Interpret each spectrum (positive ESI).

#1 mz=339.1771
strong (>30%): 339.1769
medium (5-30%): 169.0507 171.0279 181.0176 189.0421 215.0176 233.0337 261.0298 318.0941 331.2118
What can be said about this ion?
The ion is C16H28NaO6+. This ion alone may not settle the call. Eluted at 5.8 min.

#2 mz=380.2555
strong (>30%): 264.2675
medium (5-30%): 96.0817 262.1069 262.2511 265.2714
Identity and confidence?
The ion is C18H39NO5P+. Eluted at 5.9 min.

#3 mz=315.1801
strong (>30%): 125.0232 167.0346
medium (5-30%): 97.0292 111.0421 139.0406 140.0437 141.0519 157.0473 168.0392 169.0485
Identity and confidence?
Ion formula probably C16H27O6+. (p = 0.59). Eluted at 5.9 min.
Annotated peaks: 97.0292 = C5H5O2+; 111.0421 = C6H7O2+; 125.0232 = C6H5O3+ loss of C10H22O3; 157.0473 = C7H9O4+ loss of C9H18O2; 167.0346 = C8H7O4+ loss of C8H20O2; 169.0485 = C8H9O4+ loss of C8H18O2

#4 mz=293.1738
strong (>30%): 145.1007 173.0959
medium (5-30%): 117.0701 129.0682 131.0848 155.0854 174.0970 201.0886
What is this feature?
C17H25O4+; most likely C17H24O4 as [M+H]+. No structure assigned. (p = 0.90). Eluted at 6.0 min.
Annotated peaks: 117.0701 = C9H9+ loss of C8H16O4; 129.0682 = C10H9+ loss of C7H16O4; 131.0848 = C10H11+ loss of C7H14O4; 145.1007 = C11H13+ loss of C6H12O4; 155.0854 = C12H11+ loss of C5H14O4; 173.0959 = C12H13O+ loss of C5H12O3
Chance of each structure for C17H24O4 [M+H]+: 7% diethyl 2-benzylhexanedioate, CCOC(=O)CCCC(Cc1ccccc1)C(=O)OCC; 4% diethyl 2-ethyl-2-(2-phenylethyl)propanedioate, CCOC(=O)C(CC)(CCc1ccccc1)C(=O)OCC; 89% none of these

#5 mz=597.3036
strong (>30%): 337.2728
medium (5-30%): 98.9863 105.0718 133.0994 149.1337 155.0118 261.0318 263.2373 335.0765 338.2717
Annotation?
A weak lead: LPI 18:2, C27H49O12P, [M+H]+. (p = 0.64). Eluted at 6.1 min.
Annotated peaks: 133.0994 = C10H13+; 149.1337 = C11H17+; 263.2373 = C18H31O+; 337.2728 = C21H37O3+

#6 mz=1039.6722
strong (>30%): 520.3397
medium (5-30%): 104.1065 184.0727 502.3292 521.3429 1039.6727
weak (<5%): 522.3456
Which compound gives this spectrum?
Ion formula probably C52H101N2O14P2+. Some main peaks are unassigned, so the spectrum may be mixed. Eluted at 6.3 min.

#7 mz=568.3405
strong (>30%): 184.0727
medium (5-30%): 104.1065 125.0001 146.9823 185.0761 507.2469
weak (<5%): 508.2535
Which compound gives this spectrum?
Probably LPC 22:6, C30H50NO7P, as [M+H]+. (p = 0.85). Eluted at 6.4 min.
Annotated peaks: 104.1065 = C5H14NO+; 125.0001 = C2H6O4P+; 146.9823 = C4H4O4P+; 184.0727 = C5H15NO4P+

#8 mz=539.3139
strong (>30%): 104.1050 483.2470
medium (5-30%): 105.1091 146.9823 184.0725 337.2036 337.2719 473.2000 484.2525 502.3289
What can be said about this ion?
Ion formula probably C27H48NaO9+. This ion alone may not settle the call. Some main peaks are unassigned, so the spectrum may be mixed. Eluted at 6.4 min.

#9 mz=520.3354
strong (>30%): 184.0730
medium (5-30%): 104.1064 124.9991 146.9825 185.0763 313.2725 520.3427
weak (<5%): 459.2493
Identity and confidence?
A weak lead: LPC 18:2, C26H50NO7P, [M+H]+. (p = 0.54). Eluted at 6.5 min.
Annotated peaks: 104.1064 = C5H14NO+; 124.9991 = C2H6O4P+; 146.9825 = C4H4O4P+; 184.0730 = C5H15NO4P+; 313.2725 = C19H37O3+; 520.3427 = precursor

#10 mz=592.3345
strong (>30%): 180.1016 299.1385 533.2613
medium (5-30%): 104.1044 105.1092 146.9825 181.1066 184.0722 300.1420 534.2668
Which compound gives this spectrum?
A weak lead: LPC 22:5, C30H52NO7P, [M+Na]+. A better scan would help confirm this. (p = 0.69). Eluted at 6.5 min.
Annotated peaks: 180.1016 = C10H14NO2+; 533.2613 = C27H43NaO7P+ loss of C3H9N

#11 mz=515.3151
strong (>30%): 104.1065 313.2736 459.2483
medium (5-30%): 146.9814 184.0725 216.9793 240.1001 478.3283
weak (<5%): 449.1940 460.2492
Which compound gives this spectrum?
Losses from the precursor: C4H8 to 459.2483. Small ions: 104.1065 C5H14NO+. Commonly read as 104.1065 (choline), though other structures fit. Eluted at 6.6 min.

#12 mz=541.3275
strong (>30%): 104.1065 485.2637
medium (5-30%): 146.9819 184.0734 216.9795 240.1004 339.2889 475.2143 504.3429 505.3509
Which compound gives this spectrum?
Losses from the precursor: C4H8 to 485.2637. Small ions: 104.1065 C5H14NO+. Commonly read as 104.1065 (choline), though other structures fit. Eluted at 6.7 min.

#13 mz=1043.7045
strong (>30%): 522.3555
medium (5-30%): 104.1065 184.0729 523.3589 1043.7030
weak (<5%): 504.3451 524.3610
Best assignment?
The ion is C52H105N2O14P2+. Some main peaks are unassigned, so the spectrum may be mixed. Eluted at 6.7 min.

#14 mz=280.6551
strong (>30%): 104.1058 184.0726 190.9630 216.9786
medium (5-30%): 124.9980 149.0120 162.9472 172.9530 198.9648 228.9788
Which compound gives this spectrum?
No annotation. Eluted at 6.8 min.

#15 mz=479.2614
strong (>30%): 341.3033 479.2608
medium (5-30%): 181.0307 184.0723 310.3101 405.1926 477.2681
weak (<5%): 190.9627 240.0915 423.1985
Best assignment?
The ion is C24H40NaO8+. This ion alone may not settle the call. Eluted at 7.0 min.

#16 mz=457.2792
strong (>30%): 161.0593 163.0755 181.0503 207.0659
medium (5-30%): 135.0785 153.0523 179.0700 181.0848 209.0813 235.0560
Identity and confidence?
Ion formula probably C24H41O8+. (p = 0.69). Eluted at 7.0 min.
Annotated peaks: 135.0785 = C9H11O+; 161.0593 = C10H9O2+; 163.0755 = C10H11O2+; 179.0700 = C10H11O3+; 181.0503 = C9H9O4+; 181.0848 = C10H13O3+; 207.0659 = C11H11O4+; 209.0813 = C11H13O4+

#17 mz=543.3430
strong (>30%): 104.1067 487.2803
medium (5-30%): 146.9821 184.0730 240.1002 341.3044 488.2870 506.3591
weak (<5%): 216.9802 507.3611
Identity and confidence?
Losses from the precursor: C4H8 to 487.2803. Small ions: 104.1067 C5H14NO+. Commonly read as 104.1067 (choline), though other structures fit. Eluted at 7.2 min.

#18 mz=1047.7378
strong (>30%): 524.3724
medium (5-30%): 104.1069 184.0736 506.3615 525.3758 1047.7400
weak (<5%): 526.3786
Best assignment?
The ion is C52H109N2O14P2+. Some main peaks are unassigned, so the spectrum may be mixed. Eluted at 7.3 min.

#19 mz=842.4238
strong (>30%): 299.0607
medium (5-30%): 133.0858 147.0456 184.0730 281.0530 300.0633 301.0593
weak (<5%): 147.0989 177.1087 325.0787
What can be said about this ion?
Reads as siloxane background ion. (p = 0.95). Eluted at 7.3 min.

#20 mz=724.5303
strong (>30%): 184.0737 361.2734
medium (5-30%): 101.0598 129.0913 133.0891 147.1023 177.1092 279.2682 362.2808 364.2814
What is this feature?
Ion formula probably C41H75NO7P+. Class: Glycerophospholipids. (p = 0.59). Eluted at 7.4 min.
Annotated peaks: 101.0598 = C5H9O2+; 129.0913 = C7H13O2+; 147.1023 = C7H15O3+; 279.2682 = C19H35O+; 361.2734 = C23H37O3+; 364.2814 = C22H38NO3+

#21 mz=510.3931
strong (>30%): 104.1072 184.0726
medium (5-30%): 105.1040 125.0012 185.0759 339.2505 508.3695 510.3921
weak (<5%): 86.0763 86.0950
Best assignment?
Probably LPC O-18:0, C26H56NO6P, as [M+H]+. (p = 0.74). Eluted at 7.6 min.
Annotated peaks: 86.0950 = C5H12N+; 104.1072 = C5H14NO+; 184.0726 = C5H15NO4P+; 510.3921 = precursor

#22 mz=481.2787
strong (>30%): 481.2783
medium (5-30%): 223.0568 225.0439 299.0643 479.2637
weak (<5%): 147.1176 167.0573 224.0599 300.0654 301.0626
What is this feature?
Reads as siloxane background ion. (p = 0.95). Eluted at 7.6 min.

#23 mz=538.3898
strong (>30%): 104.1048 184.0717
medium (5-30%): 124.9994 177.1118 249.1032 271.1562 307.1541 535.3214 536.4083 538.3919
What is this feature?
Probably LPC 19:0, C27H56NO7P, as [M+H]+. (p = 0.80). Eluted at 7.6 min.
Annotated peaks: 124.9994 = C2H6O4P+; 184.0717 = C5H15NO4P+

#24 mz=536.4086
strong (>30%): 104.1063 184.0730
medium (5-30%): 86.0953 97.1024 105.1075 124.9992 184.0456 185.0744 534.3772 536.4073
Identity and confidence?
A weak lead: LPC O-20:1, C28H58NO6P, [M+H]+. (p = 0.54). Eluted at 7.7 min.
Annotated peaks: 86.0953 = C5H12N+; 97.1024 = C7H13+; 104.1063 = C5H14NO+; 124.9992 = C2H6O4P+; 184.0730 = C5H15NO4P+; 536.4073 = precursor

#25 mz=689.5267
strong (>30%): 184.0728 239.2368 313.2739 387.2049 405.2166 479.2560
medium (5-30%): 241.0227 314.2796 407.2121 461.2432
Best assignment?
Ion formula probably C37H74N2O7P+. A better scan would help confirm this. (p = 0.70). Eluted at 7.8 min.
Annotated peaks: 184.0728 = C5H15NO4P+; 239.2368 = C16H31O+; 405.2166 = C18H34N2O6P+

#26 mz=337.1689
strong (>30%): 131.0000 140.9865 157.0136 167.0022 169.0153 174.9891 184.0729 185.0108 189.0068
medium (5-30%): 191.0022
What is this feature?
Reads as metal adduct ion. A better scan would help confirm this. (p = 0.53). Eluted at 7.9 min.

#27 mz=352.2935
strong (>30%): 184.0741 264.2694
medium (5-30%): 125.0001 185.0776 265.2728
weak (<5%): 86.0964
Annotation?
Tentative formulas, best first: C20H38N3O2+ (71% of fragment height). Eluted at 8.1 min.

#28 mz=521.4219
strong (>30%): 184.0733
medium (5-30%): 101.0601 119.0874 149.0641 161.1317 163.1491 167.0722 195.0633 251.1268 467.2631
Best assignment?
Small ions: 163.1491 C12H19+. Eluted at 8.3 min.

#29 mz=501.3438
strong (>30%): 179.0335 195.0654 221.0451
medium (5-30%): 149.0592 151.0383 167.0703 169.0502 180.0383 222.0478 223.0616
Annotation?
Ion formula probably C27H49O8+. This ion alone may not settle the call. (p = 0.87). Eluted at 8.3 min.
Annotated peaks: 149.0592 = C9H9O2+; 151.0383 = C8H7O3+; 167.0703 = C9H11O3+; 169.0502 = C8H9O4+; 179.0335 = C9H7O4+; 195.0654 = C10H11O4+; 221.0451 = C11H9O5+; 223.0616 = C11H11O5+

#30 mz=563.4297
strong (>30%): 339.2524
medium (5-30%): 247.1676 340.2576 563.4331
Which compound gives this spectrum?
Ion formula probably C32H60NaO6+. (p = 0.59). Eluted at 8.4 min.

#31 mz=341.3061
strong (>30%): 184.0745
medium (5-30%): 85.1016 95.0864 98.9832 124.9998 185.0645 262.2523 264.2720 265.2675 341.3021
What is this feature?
Small ions: 95.0864 C7H11+, 85.1016 C6H13+. Eluted at 8.4 min.

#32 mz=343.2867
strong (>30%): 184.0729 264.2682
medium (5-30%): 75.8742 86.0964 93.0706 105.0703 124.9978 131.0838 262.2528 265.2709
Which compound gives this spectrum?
Small ions: 93.0706 C7H9+, 86.0964 C5H12N+. Eluted at 8.6 min.

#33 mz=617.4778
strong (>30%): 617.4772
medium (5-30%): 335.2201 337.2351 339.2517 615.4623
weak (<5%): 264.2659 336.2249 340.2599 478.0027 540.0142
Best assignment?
C36H66NaO6+; most likely C36H66O6 as [M+Na]+. No structure assigned. (p = 0.79). Eluted at 8.8 min.

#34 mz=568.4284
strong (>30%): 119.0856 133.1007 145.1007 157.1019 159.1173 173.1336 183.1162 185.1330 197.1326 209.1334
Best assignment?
Small ions: 119.0856 C9H11+. Eluted at 9.1 min.

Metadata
Organism or sample type: Homo sapiens
MS platform: maXis
Study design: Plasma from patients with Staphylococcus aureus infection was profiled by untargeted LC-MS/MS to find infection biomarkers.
Material: plasma
Dataset: S aureus infection biomarkers
